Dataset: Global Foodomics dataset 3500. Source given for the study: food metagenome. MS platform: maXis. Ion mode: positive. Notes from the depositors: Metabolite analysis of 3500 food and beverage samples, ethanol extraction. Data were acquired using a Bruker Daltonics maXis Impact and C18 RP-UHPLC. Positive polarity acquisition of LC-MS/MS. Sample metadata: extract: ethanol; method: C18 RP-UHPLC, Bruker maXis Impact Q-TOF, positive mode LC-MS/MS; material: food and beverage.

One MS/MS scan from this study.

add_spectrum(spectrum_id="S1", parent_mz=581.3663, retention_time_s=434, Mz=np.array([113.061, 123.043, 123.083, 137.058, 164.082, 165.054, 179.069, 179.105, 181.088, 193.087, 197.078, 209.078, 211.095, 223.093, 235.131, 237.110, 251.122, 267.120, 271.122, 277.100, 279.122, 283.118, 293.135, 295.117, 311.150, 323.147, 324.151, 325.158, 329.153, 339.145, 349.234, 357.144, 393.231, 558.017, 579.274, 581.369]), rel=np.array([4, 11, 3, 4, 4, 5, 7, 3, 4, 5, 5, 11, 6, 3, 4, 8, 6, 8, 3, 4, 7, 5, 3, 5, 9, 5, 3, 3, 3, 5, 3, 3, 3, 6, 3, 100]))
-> Tentative composition C30H54NaO9+. This ion alone may not settle the call. (p = 0.66).
Assigned peaks: 113.061 C6H9O2+; 165.054 C7H10NaO3+; 179.069 C8H12NaO3+; 179.105 C9H16NaO2+; 181.088 C10H13O3+; 193.087 C11H13O3+; 211.095 C9H16NaO4+; 235.131 C12H20NaO3+; 279.122 C13H20NaO5+; 283.118 C12H20NaO6+; 295.117 C13H20NaO6+; 323.147 C15H24NaO6+; 339.145 C15H24NaO7+; 581.369 C30H54NaO9+ precursor
